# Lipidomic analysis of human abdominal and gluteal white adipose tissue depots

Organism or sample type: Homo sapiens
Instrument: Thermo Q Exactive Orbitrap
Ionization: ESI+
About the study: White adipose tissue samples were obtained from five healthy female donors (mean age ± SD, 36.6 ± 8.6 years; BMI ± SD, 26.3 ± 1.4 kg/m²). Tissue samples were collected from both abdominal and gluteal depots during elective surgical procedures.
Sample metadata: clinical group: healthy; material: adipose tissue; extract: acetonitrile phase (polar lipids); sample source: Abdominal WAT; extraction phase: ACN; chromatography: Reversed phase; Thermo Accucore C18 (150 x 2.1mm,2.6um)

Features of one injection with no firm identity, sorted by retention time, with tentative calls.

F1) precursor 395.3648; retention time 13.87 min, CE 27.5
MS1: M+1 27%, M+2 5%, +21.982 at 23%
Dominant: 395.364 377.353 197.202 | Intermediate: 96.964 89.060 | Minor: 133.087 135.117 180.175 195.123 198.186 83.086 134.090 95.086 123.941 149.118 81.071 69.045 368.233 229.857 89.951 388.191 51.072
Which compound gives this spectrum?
Tentative composition C24H47N2O2+. Confidence 0.78.
Peak formulas, by exact mass: 135.117 C10H15+; 180.175 C12H22N+; 197.202 C12H25N2+; 377.353 C24H45N2O+ (H2O lost); 395.364 C24H47N2O2+ (precursor)
Chance of each structure for C24H46N2O2 [M+H]+: 1,14-diazacyclohexacosane-2,15-dione, O=C1CCCCCCCCCCCNC(=O)CCCCCCCCCCCN1: 0.35; something else: 0.65

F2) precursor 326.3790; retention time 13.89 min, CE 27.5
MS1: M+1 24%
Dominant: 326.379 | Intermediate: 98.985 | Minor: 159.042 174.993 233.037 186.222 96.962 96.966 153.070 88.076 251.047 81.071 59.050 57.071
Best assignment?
Tentative composition C22H48N+.

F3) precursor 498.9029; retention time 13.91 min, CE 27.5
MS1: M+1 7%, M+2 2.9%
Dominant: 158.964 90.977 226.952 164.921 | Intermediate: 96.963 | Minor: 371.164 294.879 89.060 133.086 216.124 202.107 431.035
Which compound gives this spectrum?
Reads as inorganic or metal-containing ion. Confidence 0.80.

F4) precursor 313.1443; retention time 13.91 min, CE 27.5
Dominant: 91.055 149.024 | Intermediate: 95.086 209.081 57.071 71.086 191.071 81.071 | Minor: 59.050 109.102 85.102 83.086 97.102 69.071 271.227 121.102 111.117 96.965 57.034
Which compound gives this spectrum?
[M+H]+ of C19H20O4; probably Benzyl butyl phthalate, CCCCOC(=O)c1ccccc1C(=O)OCc1ccccc1 or a near isomer. Likely class: Benzene and substituted derivatives. Confidence 0.89. The spectrum may be mixed.
Peak formulas, by exact mass: 57.071 C4H9+; 59.050 C3H7O+; 71.086 C5H11+; 81.071 C6H9+; 91.055 C7H7+; 95.086 C7H11+; 109.102 C8H13+; 149.024 C8H5O3+; 191.071 C11H11O3+; 209.081 C11H13O4+
Chance of each structure for C19H20O4 [M+H]+: Benzyl butyl phthalate, CCCCOC(=O)c1ccccc1C(=O)OCc1ccccc1: 0.89; something else: 0.11

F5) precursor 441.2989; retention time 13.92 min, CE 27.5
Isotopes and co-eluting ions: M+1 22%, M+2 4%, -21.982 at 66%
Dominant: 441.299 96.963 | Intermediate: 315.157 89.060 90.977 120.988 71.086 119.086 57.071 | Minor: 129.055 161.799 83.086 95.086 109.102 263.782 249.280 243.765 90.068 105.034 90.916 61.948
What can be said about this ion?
Tentative composition C26H42NaO4+. Likely class: Benzene and substituted derivatives. This scan alone may not settle the call. Confidence 0.77.
Peak formulas, by exact mass: 57.071 C4H9+; 71.086 C5H11+; 83.086 C6H11+; 95.086 C7H11+; 105.034 C7H5O+; 109.102 C8H13+; 119.086 C9H11+; 129.055 C6H9O3+; 315.157 C17H24NaO4+; 441.299 C26H42NaO4+ (precursor)
Chance of each structure for C26H42O4 [M+Na]+: Diisononyl phthalate, CC(C)CCCCCCOC(=O)c1ccccc1C(=O)OCCCCCCC(C)C: 0.30; something else: 0.70

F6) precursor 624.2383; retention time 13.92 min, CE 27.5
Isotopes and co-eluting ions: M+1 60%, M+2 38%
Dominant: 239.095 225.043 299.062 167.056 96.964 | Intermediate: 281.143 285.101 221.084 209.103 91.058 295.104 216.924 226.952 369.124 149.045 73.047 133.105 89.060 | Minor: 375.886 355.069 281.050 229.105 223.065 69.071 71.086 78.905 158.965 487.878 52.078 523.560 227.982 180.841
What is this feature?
Reads as siloxane background ion. Confidence 0.95.

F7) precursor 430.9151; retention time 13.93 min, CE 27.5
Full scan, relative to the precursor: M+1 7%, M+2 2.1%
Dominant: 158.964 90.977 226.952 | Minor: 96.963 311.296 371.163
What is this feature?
Likely salt cluster ion: C6H6O12Na7+. Confidence 0.84.

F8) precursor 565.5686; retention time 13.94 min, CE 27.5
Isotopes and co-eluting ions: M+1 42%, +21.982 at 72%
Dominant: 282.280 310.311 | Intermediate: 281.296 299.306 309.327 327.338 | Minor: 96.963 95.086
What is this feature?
[M+H]+ of C36H72N2O2; probably N-[2-(hexadecanoylamino)ethyl]octadecanamide, CCCCCCCCCCCCCCCCCC(=O)NCCNC(=O)CCCCCCCCCCCCCCC or a near isomer. Likely class: Fatty Acyls. Confidence 0.73.
Peak formulas, by exact mass: 281.296 C18H37N2+; 282.280 C18H36NO+; 299.306 C18H39N2O+; 309.327 C20H41N2+; 310.311 C20H40NO+; 327.338 C20H43N2O+
Chance of each structure for C36H72N2O2 [M+H]+: N-[2-(hexadecanoylamino)ethyl]octadecanamide, CCCCCCCCCCCCCCCCCC(=O)NCCNC(=O)CCCCCCCCCCCCCCC: 0.73; something else: 0.27

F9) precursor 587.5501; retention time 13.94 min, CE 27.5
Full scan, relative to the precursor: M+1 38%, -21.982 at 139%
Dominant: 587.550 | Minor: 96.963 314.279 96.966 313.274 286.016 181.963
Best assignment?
The ion is C36H72N2NaO2+. This ion alone may not settle the call.

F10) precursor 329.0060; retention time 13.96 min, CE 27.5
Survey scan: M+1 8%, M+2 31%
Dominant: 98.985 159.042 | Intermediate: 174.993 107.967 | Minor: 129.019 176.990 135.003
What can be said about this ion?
Tentative composition C9H19Cl3O4P+. What was isolated is the M+2 isotope of that ion.

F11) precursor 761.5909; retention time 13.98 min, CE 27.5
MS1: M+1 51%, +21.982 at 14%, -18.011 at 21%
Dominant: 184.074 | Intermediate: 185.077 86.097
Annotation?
Likely the lipid PC 34:1 (C42H82NO8P, [M+H]+). What was isolated is the M+1 isotope of that ion. Confidence 0.87.

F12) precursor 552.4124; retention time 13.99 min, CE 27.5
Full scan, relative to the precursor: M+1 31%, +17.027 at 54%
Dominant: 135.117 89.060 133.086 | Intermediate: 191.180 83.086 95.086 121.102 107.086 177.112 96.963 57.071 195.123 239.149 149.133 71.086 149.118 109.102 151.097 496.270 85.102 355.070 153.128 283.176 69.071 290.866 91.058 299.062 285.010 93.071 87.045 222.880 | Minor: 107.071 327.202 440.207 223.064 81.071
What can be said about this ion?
Tentative composition C28H58NO9+. Confidence 0.64.
Peak formulas, by exact mass: 57.071 C4H9+; 69.071 C5H9+; 71.086 C5H11+; 81.071 C6H9+; 83.086 C6H11+; 85.102 C6H13+; 87.045 C4H7O2+; 89.060 C4H9O2+; 93.071 C7H9+; 95.086 C7H11+; 107.071 C4H11O3+; 107.086 C8H11+; 109.102 C8H13+; 121.102 C9H13+; 133.086 C6H13O3+; 135.117 C10H15+; 149.118 C7H17O3+; 149.133 C11H17+; 151.097 C6H15O4+; 153.128 C10H17O+; 177.112 C8H17O4+; 191.180 C14H23+; 195.123 C8H19O5+; 239.149 C10H23O6+; 283.176 C12H27O7+; 327.202 C14H31O8+

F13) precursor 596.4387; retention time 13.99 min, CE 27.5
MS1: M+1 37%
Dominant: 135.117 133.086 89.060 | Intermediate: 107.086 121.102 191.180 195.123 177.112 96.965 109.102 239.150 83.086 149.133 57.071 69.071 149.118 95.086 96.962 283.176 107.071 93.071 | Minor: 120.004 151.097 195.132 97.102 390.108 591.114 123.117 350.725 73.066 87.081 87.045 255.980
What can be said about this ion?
Tentative composition C30H62NO10+. Confidence 0.52.
Peak formulas, by exact mass: 57.071 C4H9+; 69.071 C5H9+; 83.086 C6H11+; 89.060 C4H9O2+; 93.071 C7H9+; 95.086 C7H11+; 107.071 C4H11O3+; 107.086 C8H11+; 109.102 C8H13+; 121.102 C9H13+; 133.086 C6H13O3+; 135.117 C10H15+; 149.118 C7H17O3+; 149.133 C11H17+; 177.112 C8H17O4+; 191.180 C14H23+; 195.123 C8H19O5+; 239.150 C10H23O6+; 283.176 C12H27O7+

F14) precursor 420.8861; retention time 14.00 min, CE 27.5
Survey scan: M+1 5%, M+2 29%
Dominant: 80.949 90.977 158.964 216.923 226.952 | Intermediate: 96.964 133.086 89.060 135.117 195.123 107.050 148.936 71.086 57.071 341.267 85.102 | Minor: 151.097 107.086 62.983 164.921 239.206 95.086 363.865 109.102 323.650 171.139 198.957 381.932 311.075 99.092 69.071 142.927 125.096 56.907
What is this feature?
Reads as inorganic or metal-containing ion. Confidence 0.80.

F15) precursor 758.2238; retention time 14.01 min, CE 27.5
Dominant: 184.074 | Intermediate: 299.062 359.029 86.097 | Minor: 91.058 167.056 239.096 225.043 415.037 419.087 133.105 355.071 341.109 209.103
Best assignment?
Reads as siloxane background ion. This scan alone may not settle the call. Confidence 0.93. The spectrum may be mixed.

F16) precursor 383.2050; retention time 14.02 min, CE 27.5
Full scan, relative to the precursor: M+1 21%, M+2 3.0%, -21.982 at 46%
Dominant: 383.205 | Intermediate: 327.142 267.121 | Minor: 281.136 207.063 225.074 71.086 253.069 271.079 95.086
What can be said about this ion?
Likely Tributyl citrate, CCCCOC(=O)CC(O)(CC(=O)OCCCC)C(=O)OCCCC (C18H32O7, [M+Na]+). Likely class: Carboxylic acids and derivatives. Confidence 0.89.
Peak formulas, by exact mass: 207.063 C9H12NaO4+; 267.121 C12H20NaO5+; 281.136 C13H22NaO5+; 327.142 C14H24NaO7+ (C4H8 lost); 383.205 C18H32NaO7+ (precursor)
Chance of each structure for C18H32O7 [M+Na]+: Tributyl citrate, CCCCOC(=O)CC(O)(CC(=O)OCCCC)C(=O)OCCCC: 0.89; tris(2-methylpropyl) 2-hydroxypropane-1,2,3-tricarboxylate, CC(C)COC(=O)CC(O)(CC(=O)OCC(C)C)C(=O)OCC(C)C: 0.06; something else: 0.05
